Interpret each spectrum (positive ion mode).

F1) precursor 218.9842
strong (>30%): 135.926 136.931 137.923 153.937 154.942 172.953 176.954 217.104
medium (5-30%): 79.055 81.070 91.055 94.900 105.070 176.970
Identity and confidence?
Reads as inorganic or metal-containing ion. Estimated probability 0.80. Observed at 5.9 min.

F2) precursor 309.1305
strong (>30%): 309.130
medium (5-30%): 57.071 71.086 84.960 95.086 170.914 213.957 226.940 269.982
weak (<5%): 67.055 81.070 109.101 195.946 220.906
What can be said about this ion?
Tentative composition C11H21N2O8+. A better scan would help confirm this. Observed at 6.0 min.

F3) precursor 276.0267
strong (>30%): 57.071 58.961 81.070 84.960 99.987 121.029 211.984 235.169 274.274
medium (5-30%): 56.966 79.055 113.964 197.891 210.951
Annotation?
Reads as inorganic or metal-containing ion. Estimated probability 0.80. Observed at 5.9 min.

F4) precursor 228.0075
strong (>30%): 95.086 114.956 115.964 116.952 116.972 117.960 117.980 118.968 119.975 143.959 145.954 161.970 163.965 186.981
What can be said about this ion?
Reads as inorganic or metal-containing ion. Estimated probability 0.80. Observed at 5.9 min.

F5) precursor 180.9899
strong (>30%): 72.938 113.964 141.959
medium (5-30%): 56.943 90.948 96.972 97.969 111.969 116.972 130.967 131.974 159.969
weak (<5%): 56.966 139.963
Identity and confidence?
Reads as inorganic or metal-containing ion. Estimated probability 0.80. Observed at 6.0 min.

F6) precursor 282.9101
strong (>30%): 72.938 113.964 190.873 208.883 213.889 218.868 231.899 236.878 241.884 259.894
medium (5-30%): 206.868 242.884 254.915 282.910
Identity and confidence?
Reads as inorganic or metal-containing ion. Estimated probability 0.80. Observed at 6.0 min.

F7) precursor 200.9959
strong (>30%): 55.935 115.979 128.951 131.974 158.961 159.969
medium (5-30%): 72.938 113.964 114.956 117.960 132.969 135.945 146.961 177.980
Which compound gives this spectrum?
Reads as inorganic or metal-containing ion. Estimated probability 0.80. Observed at 5.9 min.

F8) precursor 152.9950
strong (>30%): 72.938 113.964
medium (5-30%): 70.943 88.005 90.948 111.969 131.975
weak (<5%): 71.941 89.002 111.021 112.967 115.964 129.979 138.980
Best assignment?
Reads as inorganic or metal-containing ion. Estimated probability 0.80. Observed at 5.9 min.

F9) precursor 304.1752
strong (>30%): 84.960 113.060 [C6H9O2+ (C8H17NO4 lost)]
medium (5-30%): 69.034 [C4H5O+] 88.040 114.063 208.883 238.874 256.884
weak (<5%): 57.936 136.931 154.942 197.891 240.873 258.882
Identity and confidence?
[M+NH4]+ of C14H22O6; best candidate, uncertain: C=C(C)C(=O)OCCOCCOCCOC(=O)C(=C)C. Estimated probability 0.67. Observed at 6.0 min.
Candidates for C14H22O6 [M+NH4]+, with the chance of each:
- C=C(C)C(=O)OCCOCCOCCOC(=O)C(=C)C, p=0.67
- none of these, p=0.33

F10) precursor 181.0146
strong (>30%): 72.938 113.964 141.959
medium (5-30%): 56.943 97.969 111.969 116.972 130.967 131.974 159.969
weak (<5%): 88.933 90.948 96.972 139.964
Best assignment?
Reads as inorganic or metal-containing ion. Estimated probability 0.80. Observed at 6.0 min.

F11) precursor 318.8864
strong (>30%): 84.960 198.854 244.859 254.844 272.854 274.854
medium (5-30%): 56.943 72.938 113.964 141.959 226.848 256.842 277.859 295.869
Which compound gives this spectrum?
Reads as inorganic or metal-containing ion. Estimated probability 0.80. Observed at 6.0 min.

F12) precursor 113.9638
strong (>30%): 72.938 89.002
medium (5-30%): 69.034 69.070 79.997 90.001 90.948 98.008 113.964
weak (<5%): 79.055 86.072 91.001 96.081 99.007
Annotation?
Reads as inorganic or metal-containing ion. A better scan would help confirm this. Estimated probability 0.78. Observed at 5.9 min.

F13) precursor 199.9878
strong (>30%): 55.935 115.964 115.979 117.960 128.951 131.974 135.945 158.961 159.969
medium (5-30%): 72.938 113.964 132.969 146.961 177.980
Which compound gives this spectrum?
Reads as inorganic or metal-containing ion. Estimated probability 0.80. Observed at 5.9 min.

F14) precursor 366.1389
strong (>30%): 138.055 [C7H8NO2+]
medium (5-30%): 56.966 57.071 [C4H9+] 81.070 [C6H9+] 84.960 86.097 [C5H12N+] 96.045 [C5H6NO+] 98.060 [C5H8NO+] 126.055 [C6H8NO2+] 144.066 [C6H10NO3+] 168.066 [C8H10NO3+ (C6H14O7 lost)] 186.076 [C8H12NO4+ (C6H12O6 lost)] 204.087 [C8H14NO5+ (C6H10O5 lost)] 366.140 [C14H24NO10+ (precursor)]
What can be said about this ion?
[M+H-H2O]+ of C14H25NO11; probably Glycan Lacto-N-biose, CC(=O)NC1C(O)OC(CO)C(O)C1OC1OC(CO)C(O)C(O)C1O or a near isomer. Estimated probability 0.77. Observed at 5.9 min.
Candidates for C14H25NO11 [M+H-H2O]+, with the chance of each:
- Gal.beta.1-4GlcNAc, CC(=O)NC1C(O)OC(CO)C(OC2OC(CO)C(O)C(O)C2O)C1O, p=0.15
- Glycan Lacto-N-biose, CC(=O)NC1C(O)OC(CO)C(O)C1OC1OC(CO)C(O)C(O)C1O, p=0.06
- beta-Galf-(1->4)-GlcpNAc, CC(=O)NC1C(O)OC(CO)C(OC2OC(C(O)CO)C(O)C2O)C1O, p=0.05
- none of these, p=0.74

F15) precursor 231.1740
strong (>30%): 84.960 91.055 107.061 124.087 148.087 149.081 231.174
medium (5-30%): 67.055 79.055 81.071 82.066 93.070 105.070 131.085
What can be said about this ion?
Tentative composition C16H23O+. Observed at 6.0 min.

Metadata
Organism: Mus musculus
Mass spectrometer: Q Exactive
Material: heart slices
Extract: methanol-water (1:1)
Method: C8 column, positive mode, Q Exactive
Latitude and longitude as deposited: 35.19 N, 97.44 W
Project: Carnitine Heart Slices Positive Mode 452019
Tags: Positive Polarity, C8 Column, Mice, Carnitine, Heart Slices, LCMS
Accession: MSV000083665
